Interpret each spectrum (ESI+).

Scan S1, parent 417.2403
1. 79.055   66 = C6H7+
2. 81.069   122 = C6H9+
3. 91.054   51 = C7H7+
4. 93.068   46
5. 95.085   186 = C7H11+
6. 98.983   338 = H4O4P+
7. 109.100   120 = C8H13+
8. 121.103   91
9. 123.118   73 = C9H15+
10. 133.100   103 = C10H13+
11. 135.116   88 = C10H15+
12. 137.131   78
13. 147.117   125 = C11H15+
14. 155.010   1000 = C3H8O5P+
15. 161.134   96
16. 163.148   62 = C12H19+
17. 175.148   85 = C13H19+
18. 245.228   127
19. 263.239   288
20. 264.241   42
Tentative composition C21H38O6P+. RT = 7.5 min.
Candidates for C21H37O6P [M+H]+, with the chance of each: CPA(18:2(9Z,12Z)/0:0), CCCCCC=CCC=CCCCCCCCC(=O)OCC1COP(=O)(O)O1, p=0.43 | none of these, p=0.57

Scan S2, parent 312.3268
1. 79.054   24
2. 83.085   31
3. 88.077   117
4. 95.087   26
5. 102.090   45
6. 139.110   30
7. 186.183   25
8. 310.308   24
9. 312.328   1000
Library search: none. No formula scored well. Low-mass fragments fit 83.085 C6H11+, 79.054 C6H7+. RT = 9.7 min

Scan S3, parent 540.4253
1. 102.092   93 = C5H12NO+
2. 123.117   158 = C9H15+
3. 276.116   72
4. 283.264   394
5. 284.267   88
6. 337.210   50
7. 340.322   1000 = C21H42NO2+
8. 341.324   194
9. 366.335   59 = C23H44NO2+
10. 540.424   334 = C31H58NO6+ precursor
Ion C31H58NO6+, likely [M+H]+ of C31H57NO6; structure open. Likely class: Fatty Acyls. RT = 7.8 min.
Candidates for C31H57NO6 [M+H]+, with the chance of each: CCCCCCCCCCCCCCCC(=O)OCCN1C(C)(C)CC(OC(=O)CCC(=O)O)CC1(C)C (in silico), p=0.23 | none of these, p=0.77

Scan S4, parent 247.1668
1. 83.058   55
2. 107.060   168 = C6H7N2+
3. 124.087   1000 = C6H10N3+
4. 125.089   116
5. 148.087   274 = C8H10N3+
6. 149.086   58
7. 165.113   113 = C8H13N4+
Tentative composition C12H19N6+. RT = 9.5 min

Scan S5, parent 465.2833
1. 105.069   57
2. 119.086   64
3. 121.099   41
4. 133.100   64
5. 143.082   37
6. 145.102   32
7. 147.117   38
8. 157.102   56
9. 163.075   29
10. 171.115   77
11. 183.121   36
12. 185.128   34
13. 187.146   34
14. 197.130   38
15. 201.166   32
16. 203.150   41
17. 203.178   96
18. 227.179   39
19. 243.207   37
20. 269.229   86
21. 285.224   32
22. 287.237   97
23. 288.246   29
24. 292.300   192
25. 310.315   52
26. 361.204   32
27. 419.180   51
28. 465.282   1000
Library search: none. No formula scored well. Low-mass fragments fit 147.117 C11H15+, 145.102 C11H13+, 119.086 C9H11+. RT = 7.3 min

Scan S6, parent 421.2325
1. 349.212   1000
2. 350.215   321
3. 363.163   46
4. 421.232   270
Tentative composition C18H39NaO7P+. This scan alone may not settle the call. RT = 8.7 min.
Candidates for C18H39O7P [M+Na]+, with the chance of each: Tri(butoxyethyl)phosphate, CCCCOCCOP(=O)(OCCOCCCC)OCCOCCCC, p=0.11 | none of these, p=0.89

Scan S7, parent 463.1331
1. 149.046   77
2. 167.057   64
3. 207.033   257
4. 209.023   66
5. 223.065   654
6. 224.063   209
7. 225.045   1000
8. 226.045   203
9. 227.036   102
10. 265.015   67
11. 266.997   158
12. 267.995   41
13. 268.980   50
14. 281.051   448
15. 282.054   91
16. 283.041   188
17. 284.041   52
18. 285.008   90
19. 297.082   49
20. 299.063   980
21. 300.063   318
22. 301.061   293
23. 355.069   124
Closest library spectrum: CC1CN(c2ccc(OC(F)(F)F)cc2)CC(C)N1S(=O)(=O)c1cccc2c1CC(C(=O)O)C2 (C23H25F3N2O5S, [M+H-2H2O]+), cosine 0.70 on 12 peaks; too weak to name it. No formula scored well. RT = 8.3 min

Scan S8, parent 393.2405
1. 85.101   46 = C6H13+
2. 95.084   119
3. 98.983   460 = H4O4P+
4. 109.102   90 = C8H13+
5. 155.011   1000 = C3H8O5P+
6. 239.236   40 = C16H31O+
Composition C19H38O6P+; not identified further. Likely class: Glycerophospholipids. RT = 7.9 min

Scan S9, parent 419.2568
1. 95.085   128 = C7H11+
2. 98.984   336 = H4O4P+
3. 109.100   55
4. 121.102   186 = C9H13+
5. 123.117   75 = C9H15+
6. 137.134   55
7. 151.150   74
8. 152.148   58
9. 155.011   1000 = C3H8O5P+
10. 156.013   75
11. 184.980   67
12. 247.248   82
13. 265.248   60
Tentative composition C21H40O6P+. Likely class: Glycerophospholipids. RT = 8.1 min

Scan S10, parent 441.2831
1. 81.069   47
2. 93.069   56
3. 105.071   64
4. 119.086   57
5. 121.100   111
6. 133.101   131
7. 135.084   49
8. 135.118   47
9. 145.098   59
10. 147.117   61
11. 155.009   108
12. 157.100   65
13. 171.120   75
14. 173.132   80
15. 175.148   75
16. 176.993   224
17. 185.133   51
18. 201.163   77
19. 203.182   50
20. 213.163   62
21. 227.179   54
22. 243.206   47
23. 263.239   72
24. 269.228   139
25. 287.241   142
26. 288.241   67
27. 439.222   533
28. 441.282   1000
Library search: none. No formula scored well. Low-mass fragments fit 173.132 C13H17+, 147.117 C11H15+, 133.101 C10H13+, 119.086 C9H11+, 81.069 C6H9+. RT = 7.6 min

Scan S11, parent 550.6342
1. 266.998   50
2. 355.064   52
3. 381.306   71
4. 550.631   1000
Likely siloxane background ion. This scan alone may not settle the call. RT = 9.1 min

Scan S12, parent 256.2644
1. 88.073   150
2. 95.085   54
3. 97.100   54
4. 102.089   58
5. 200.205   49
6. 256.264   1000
Composition C16H34NO+; not identified further. RT = 8.3 min

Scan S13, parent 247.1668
1. 107.058   70
2. 116.966   50
3. 124.087   1000 = C6H10N3+
4. 148.087   300 = C8H10N3+
5. 165.113   107 = C8H13N4+
6. 221.148   52
Tentative composition C12H19N6+. RT = 8.9 min

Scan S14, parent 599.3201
1. 101.059   91 = C5H9O2+
2. 111.044   336 = C6H7O2+
3. 129.054   729 = C6H9O3+
4. 130.060   45
5. 147.068   95
6. 155.010   62 = C3H8O5P+
7. 183.102   378 = C10H15O3+
8. 184.104   51
9. 201.112   1000 = C10H17O4+
10. 202.117   84
11. 255.159   176 = C14H23O4+
12. 329.158   75 = C16H25O7+
13. 339.291   343
14. 340.295   78
15. 401.217   110 = C20H33O8+
Ion C27H52O12P+, likely [M+H]+ of C27H51O12P; structure open. Likely class: Glycerophospholipids. This scan alone may not settle the call. RT = 7.0 min

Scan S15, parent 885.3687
1. 91.054   99 = C7H7+
2. 119.085   602 = C9H11+
3. 120.089   94
4. 357.120   30 = C13H27O7P2+
5. 377.055   110 = C14H19O8P2+
6. 455.098   123
7. 495.132   86 = C23H29O8P2+
8. 496.142   37
9. 571.164   120
10. 572.171   31
11. 573.176   43 = C36H31O3P2+
12. 611.204   42
13. 649.215   288 = C42H34O5P+
14. 650.212   60
15. 689.242   311
16. 690.244   102
17. 729.275   77 = C41H47O8P2+
18. 730.283   32
19. 767.288   509
20. 768.292   276 = C51H46O3P2+•
21. 769.291   60
22. 807.320   391 = C47H53O8P2+
23. 808.327   163 = C47H54O8P2+•
24. 809.328   39
25. 885.367   1000 = C53H59O8P2+ precursor
Tentatively CC(C)(c1ccccc1)c1ccc(OP2(=O)OCC3(CO2)COP(=O)(Oc2ccc(C(C)(C)c4ccccc4)cc2C(C)(C)c2ccccc2)OC3)c(C(C)(C)c2ccccc2)c1 (C53H58O8P2, [M+H]+). RT = 9.6 min.
Candidates for C53H58O8P2 [M+H]+, with the chance of each: CC(C)(c1ccccc1)c1ccc(OP2(=O)OCC3(CO2)COP(=O)(Oc2ccc(C(C)(C)c4ccccc4)cc2C(C)(C)c2ccccc2)OC3)c(C(C)(C)c2ccccc2)c1, p=0.55 | none of these, p=0.45

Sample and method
Source: Homo sapiens
Mass spectrometer: maXis
Sample: mdd onset: Before HIV; clinical group: HIV+, Lifetime MDD; material: blood plasma
Title: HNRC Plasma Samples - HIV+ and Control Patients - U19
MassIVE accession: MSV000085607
